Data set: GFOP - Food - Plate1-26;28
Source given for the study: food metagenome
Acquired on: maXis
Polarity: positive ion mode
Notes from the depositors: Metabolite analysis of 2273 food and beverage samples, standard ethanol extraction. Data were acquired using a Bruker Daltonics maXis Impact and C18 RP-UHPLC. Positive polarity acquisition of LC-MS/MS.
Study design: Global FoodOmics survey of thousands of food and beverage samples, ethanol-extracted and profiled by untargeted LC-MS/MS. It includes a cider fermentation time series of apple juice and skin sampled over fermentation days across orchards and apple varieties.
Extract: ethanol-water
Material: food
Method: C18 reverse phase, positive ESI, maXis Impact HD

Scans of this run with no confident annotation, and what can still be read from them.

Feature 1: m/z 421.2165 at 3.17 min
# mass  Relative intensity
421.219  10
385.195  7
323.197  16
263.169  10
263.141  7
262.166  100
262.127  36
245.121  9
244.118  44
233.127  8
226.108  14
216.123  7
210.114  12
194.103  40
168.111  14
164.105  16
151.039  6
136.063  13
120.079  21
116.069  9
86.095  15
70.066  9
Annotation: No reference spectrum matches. Formula: undetermined. Fragments with one fitting formula: 86.095 C5H12N+, 70.066 C4H8N+.

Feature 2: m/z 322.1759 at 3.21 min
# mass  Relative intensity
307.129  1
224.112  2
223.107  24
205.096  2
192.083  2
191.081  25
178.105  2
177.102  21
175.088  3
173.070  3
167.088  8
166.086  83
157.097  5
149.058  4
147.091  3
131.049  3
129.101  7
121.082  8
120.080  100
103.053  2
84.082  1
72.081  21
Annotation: [M+H]+ of C16H23N3O4; a weak lead is Val-Gly-Phe, CC(C)C(N)C(=O)NCC(=O)NC(Cc1ccccc1)C(=O)O or something close to it. Class: Polypeptides. Confidence 0.60.
Peaks:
- 72.081 = C4H10N+
- 120.080 = C8H10N+
- 129.101 = C6H13N2O+
- 149.058 = C9H9O2+
- 166.086 = C9H12NO2+
- 177.102 = C10H13N2O+
- 191.081 = C10H11N2O2+
- 223.107 = C11H15N2O3+ (loss of C5H9NO)
Chance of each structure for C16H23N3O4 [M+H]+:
- Val-Gly-Phe, CC(C)C(N)C(=O)NCC(=O)NC(Cc1ccccc1)C(=O)O (60%)
- something else (40%)

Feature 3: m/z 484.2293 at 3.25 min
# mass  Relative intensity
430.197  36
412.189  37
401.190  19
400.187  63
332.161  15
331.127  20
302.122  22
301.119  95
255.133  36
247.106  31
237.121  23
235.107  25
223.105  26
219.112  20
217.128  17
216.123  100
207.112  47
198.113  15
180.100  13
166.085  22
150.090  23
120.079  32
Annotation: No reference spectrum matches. Formula: undetermined. Mass differences fit 3 H2O to 430.197. Fragments with one fitting formula: 120.079 C8H10N+. Possible markers: 120.079 (phenylalanine immonium).

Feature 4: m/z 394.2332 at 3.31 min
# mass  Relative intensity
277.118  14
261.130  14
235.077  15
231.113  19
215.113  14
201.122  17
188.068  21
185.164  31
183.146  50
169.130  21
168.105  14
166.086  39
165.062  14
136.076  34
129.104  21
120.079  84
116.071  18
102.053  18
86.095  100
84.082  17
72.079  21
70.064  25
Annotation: Ion C20H32N3O5+, likely [M+H]+ of C20H31N3O5; structure open. Confidence 0.80.
Peaks:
- 70.064 = C4H8N+
- 72.079 = C4H10N+
- 86.095 = C5H12N+
- 116.071 = C5H10NO2+
- 120.079 = C8H10N+
- 136.076 = C8H10NO+
- 166.086 = C9H12NO2+
- 185.164 = C10H21N2O+
- 201.122 = C9H17N2O3+
- 231.113 = C13H15N2O2+
- 277.118 = C14H17N2O4+
Chance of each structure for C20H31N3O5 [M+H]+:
- Leu-Val-Tyr, CC(C)CC(N)C(=O)NC(C(=O)NC(Cc1ccc(O)cc1)C(=O)O)C(C)C (6%)
- Val-Ile-Tyr, CCC(C)C(NC(=O)C(N)C(C)C)C(=O)NC(Cc1ccc(O)cc1)C(=O)O (6%)
- Ile-Val-Tyr, CCC(C)C(N)C(=O)NC(C(=O)NC(Cc1ccc(O)cc1)C(=O)O)C(C)C (5%)
- something else (83%)

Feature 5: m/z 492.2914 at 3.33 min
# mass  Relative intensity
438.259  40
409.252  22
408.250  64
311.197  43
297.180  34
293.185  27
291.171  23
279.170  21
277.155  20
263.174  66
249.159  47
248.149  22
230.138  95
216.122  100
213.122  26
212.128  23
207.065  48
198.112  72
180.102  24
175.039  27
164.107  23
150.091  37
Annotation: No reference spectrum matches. Formula: undetermined. Mass differences fit 3 H2O to 438.259. Fragments with one fitting formula: 164.107 C10H14NO+, 150.091 C9H12NO+.

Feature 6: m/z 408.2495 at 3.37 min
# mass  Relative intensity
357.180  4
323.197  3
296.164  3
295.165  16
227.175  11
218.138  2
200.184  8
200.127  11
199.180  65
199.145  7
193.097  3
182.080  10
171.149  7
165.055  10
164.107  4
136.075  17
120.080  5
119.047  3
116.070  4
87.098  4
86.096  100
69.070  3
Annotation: [M+H]+ of C21H33N3O5; a weak lead is Ile-Ile-Tyr, CCC(C)C(N)C(=O)NC(C(=O)NC(Cc1ccc(O)cc1)C(=O)O)C(C)CC or something close to it. Class: Polypeptides. Confidence 0.52.
Peaks:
- 86.096 = C5H12N+
- 116.070 = C5H10NO2+
- 120.080 = C8H10N+
- 136.075 = C8H10NO+
- 165.055 = C9H9O3+
- 171.149 = C9H19N2O+
- 182.080 = C9H12NO3+
- 199.180 = C11H23N2O+
- 200.127 = C10H18NO3+
- 227.175 = C12H23N2O2+
- 295.165 = C15H23N2O4+
Chance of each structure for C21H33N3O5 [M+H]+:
- Ile-Ile-Tyr, CCC(C)C(N)C(=O)NC(C(=O)NC(Cc1ccc(O)cc1)C(=O)O)C(C)CC (13%)
- Ile-Leu-Tyr, CCC(C)C(N)C(=O)NC(CC(C)C)C(=O)NC(Cc1ccc(O)cc1)C(=O)O (8%)
- Leu-Leu-Tyr, CC(C)CC(N)C(=O)NC(CC(C)C)C(=O)NC(Cc1ccc(O)cc1)C(=O)O (6%)
- Leu-Ile-Tyr, CCC(C)C(NC(=O)C(N)CC(C)C)C(=O)NC(Cc1ccc(O)cc1)C(=O)O (6%)
- something else (67%)

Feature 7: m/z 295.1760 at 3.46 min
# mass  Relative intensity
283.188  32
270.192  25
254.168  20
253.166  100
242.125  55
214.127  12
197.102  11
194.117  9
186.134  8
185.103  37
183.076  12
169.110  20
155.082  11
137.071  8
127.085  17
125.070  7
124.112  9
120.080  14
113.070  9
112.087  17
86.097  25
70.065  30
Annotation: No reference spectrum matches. Formula: undetermined. Fragments with one fitting formula: 124.112 C8H14N+, 120.080 C8H10N+, 113.070 C5H9N2O+, 70.065 C4H8N+. Possible markers: 70.065 (proline immonium).

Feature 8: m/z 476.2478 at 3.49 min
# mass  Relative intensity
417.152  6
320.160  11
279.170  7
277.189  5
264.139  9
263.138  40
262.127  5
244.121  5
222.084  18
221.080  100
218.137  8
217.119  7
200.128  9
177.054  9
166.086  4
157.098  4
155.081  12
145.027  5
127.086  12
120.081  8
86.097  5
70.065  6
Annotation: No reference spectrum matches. Formula: undetermined. Fragments with one fitting formula: 120.081 C8H10N+, 86.097 C5H12N+, 70.065 C4H8N+.

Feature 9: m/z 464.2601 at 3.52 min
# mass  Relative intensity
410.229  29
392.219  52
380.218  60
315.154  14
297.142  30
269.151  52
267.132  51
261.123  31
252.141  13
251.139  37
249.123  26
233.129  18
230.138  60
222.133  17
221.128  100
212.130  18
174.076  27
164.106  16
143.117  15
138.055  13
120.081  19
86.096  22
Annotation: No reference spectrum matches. Formula: undetermined. Fragments with one fitting formula: 138.055 C7H8NO2+, 86.096 C5H12N+. Possible markers: 86.096 (leucine or isoleucine immonium).

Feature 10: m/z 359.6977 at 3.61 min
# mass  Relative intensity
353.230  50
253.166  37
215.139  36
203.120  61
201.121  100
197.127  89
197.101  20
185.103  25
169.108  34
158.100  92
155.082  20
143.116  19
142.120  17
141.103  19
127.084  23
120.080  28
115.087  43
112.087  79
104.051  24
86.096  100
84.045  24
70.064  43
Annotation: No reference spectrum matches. Formula: undetermined. Fragments with one fitting formula: 120.080 C8H10N+, 115.087 C5H11N2O+, 86.096 C5H12N+, 70.064 C4H8N+. Possible markers: 120.080 (phenylalanine immonium), 86.096 (leucine or isoleucine immonium), 70.064 (proline immonium).

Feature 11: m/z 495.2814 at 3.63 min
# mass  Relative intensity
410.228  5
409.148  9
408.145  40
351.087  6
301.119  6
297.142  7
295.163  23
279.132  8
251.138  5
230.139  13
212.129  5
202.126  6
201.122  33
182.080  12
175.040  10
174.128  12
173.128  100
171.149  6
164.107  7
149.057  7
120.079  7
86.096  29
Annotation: Ion formula probably C24H39N4O7+. Confidence 0.56.
Peaks:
- 86.096 = C5H12N+
- 120.079 = C8H10N+
- 164.107 = C10H14NO+
- 173.128 = C8H17N2O2+
- 182.080 = C9H12NO3+
- 201.122 = C9H17N2O3+
- 230.139 = C14H18N2O+•
- 251.138 = C13H19N2O3+
- 279.132 = C14H19N2O4+
- 295.163 = C15H23N2O4+
- 297.142 = C14H21N2O5+

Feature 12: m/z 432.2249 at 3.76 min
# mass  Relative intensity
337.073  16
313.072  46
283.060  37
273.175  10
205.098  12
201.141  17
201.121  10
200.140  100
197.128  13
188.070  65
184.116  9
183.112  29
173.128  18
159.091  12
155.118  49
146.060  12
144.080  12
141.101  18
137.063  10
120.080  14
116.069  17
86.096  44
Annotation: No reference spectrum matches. Formula: undetermined. Fragments with one fitting formula: 159.091 C10H11N2+, 155.118 C8H15N2O+, 144.080 C10H10N+, 120.080 C8H10N+, 86.096 C5H12N+. Possible markers: 86.096 (leucine or isoleucine immonium).

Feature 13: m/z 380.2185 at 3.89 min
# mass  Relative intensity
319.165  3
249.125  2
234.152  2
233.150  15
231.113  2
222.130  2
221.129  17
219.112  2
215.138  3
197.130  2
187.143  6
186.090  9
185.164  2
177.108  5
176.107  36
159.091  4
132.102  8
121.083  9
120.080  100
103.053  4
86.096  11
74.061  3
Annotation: [M+H]+ of C19H29N3O5; a weak lead is Phe-Leu-Thr, CC(C)CC(NC(=O)C(N)Cc1ccccc1)C(=O)NC(C(=O)O)C(C)O or something close to it. Confidence 0.52.
Peaks:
- 86.096 = C5H12N+
- 103.053 = C8H7+
- 120.080 = C8H10N+
- 132.102 = C6H14NO2+
- 186.090 = C12H12NO+
- 187.143 = C9H19N2O2+
- 233.150 = C13H19N3O+•

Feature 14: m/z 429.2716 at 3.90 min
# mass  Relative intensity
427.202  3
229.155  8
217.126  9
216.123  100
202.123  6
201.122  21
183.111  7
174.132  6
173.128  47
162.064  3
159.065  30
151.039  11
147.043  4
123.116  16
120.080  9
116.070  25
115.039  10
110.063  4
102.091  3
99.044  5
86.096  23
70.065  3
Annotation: Ion C20H37N4O6+, likely [M+H]+ of C20H36N4O6; structure open. Confidence 0.82.
Peaks:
- 86.096 = C5H12N+
- 99.044 = C5H7O2+
- 115.039 = C5H7O3+
- 116.070 = C5H10NO2+
- 120.080 = C8H10N+
- 123.116 = C9H15+
- 173.128 = C8H17N2O2+
- 183.111 = C9H15N2O2+
- 201.122 = C9H17N2O3+
- 216.123 = C10H18NO4+

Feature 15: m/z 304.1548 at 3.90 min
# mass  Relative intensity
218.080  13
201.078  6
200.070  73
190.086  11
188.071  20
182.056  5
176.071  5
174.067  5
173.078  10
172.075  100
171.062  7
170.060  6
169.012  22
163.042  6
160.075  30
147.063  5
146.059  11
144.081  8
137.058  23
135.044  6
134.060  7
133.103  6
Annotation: Ion C17H22NO4+, likely [M+H]+ of C17H21NO4; structure open. Confidence 0.86.
Peaks:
- 134.060 = C8H8NO+
- 144.081 = C10H10N+
- 146.059 = C9H8NO+
- 160.075 = C10H10NO+
- 170.060 = C11H8NO+
- 172.075 = C11H10NO+
- 190.086 = C11H12NO2+
- 200.070 = C12H10NO2+
- 218.080 = C12H12NO3+ (loss of C5H10O)

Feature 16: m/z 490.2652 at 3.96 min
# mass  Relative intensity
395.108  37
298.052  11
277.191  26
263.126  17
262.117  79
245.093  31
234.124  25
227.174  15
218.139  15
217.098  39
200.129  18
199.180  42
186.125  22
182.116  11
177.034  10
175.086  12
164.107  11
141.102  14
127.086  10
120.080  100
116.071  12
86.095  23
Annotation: Ion formula probably C24H36N5O6+. Confidence 0.53.
Peaks:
- 86.095 = C5H12N+
- 116.071 = C5H10NO2+
- 120.080 = C8H10N+
- 127.086 = C6H11N2O+
- 141.102 = C7H13N2O+
- 164.107 = C10H14NO+
- 175.086 = C10H11N2O+
- 182.116 = C10H16NO2+
- 199.180 = C11H23N2O+
- 200.129 = C13H16N2+•
- 227.174 = C12H23N2O2+
- 234.124 = C14H18O3+•
- 245.093 = C16H11N3+•
- 262.117 = C13H16N3O3+
- 263.126 = C15H19O4+

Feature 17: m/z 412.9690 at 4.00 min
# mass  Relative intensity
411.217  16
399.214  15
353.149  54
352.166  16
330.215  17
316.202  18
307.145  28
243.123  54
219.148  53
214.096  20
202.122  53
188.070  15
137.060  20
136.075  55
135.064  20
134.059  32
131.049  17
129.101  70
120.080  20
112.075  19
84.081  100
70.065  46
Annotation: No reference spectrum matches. Formula: undetermined. Fragments with one fitting formula: 120.080 C8H10N+, 112.075 C6H10NO+, 84.081 C5H10N+, 70.065 C4H8N+. Possible markers: 120.080 (phenylalanine immonium), 84.081 (lysine or pipecolate immonium), 70.065 (proline immonium).

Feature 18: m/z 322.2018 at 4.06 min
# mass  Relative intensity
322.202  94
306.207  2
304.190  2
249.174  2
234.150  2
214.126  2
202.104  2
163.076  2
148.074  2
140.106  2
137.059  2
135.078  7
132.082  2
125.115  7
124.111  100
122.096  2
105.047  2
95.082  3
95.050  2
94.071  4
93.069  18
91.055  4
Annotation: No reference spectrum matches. Formula candidates: C18H28NO4+, score 0.86. If right, neutral C18H27NO4, [M+H]+. Assuming C18H28NO4+: peaks explained: 124.111 C8H14N+, 93.069 C7H9+.

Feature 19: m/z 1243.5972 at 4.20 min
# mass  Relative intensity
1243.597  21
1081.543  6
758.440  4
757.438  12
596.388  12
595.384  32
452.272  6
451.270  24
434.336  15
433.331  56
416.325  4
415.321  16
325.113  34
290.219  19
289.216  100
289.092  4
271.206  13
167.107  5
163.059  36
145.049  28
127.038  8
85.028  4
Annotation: [M+H]+ of C57H94O29; a weak lead is CC1CCC2(OC1)OC1CC3C4CCC5CC(OC6OC(CO)C(O)C(OC7OC(CO)C(OC8OC(CO)C(O)C(OC9OC(CO)C(O)C(O)C9O)C8OC8OC(CO)C(O)C(O)C8O)C(O)C7O)C6O)C(O)CC5(C)C4CCC3(C)C1C2C or something close to it. Class: Steroids and steroid derivatives. Confidence 0.52.
Peaks:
- 127.038 = C6H7O3+
- 145.049 = C6H9O4+
- 163.059 = C6H11O5+
- 271.206 = C19H27O+
- 289.092 = C12H17O8+
- 289.216 = C19H29O2+
- 325.113 = C12H21O10+
- 433.331 = C27H45O4+
- 1243.597 = precursor

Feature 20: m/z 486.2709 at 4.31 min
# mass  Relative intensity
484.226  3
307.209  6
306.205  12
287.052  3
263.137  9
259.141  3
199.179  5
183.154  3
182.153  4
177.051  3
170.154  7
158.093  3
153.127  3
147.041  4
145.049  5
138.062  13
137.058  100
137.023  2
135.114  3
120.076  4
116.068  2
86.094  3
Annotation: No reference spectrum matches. Formula: undetermined. Mass differences fit C6H12O6 to 306.205. Fragments with one fitting formula: 170.154 C10H20NO+.

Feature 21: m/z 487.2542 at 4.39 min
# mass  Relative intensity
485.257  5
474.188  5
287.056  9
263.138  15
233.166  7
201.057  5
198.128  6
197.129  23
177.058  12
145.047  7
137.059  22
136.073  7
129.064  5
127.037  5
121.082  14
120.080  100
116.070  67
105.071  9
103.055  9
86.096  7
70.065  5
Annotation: Ion C25H35N4O6+, likely [M+H]+ of C25H34N4O6; structure open. Confidence 0.73.
Peaks:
- 70.065 = C4H8N+
- 86.096 = C5H12N+
- 116.070 = C5H10NO2+
- 120.080 = C8H10N+
- 129.064 = C5H9N2O2+
- 137.059 = C8H9O2+
- 263.138 = C14H19N2O3+
Chance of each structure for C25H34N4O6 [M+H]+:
- CCC(C)C(NC(=O)C1CCC(=O)N1)C(=O)NC(Cc1ccccc1)C(=O)N1CCCC1C(=O)O (in silico) (5%)
- CC(C)CC(NC(=O)C1CCC(=O)N1)C(=O)NC(Cc1ccccc1)C(=O)N1CCCC1C(=O)O (in silico) (5%)
- something else (90%)

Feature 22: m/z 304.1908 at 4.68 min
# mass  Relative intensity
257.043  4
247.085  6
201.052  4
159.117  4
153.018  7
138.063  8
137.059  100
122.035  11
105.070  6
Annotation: Ion formula probably C18H26NO3+. Confidence 0.86.
Peaks:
- 105.070 = C8H9+
- 122.035 = C7H6O2+•
- 137.059 = C8H9O2+
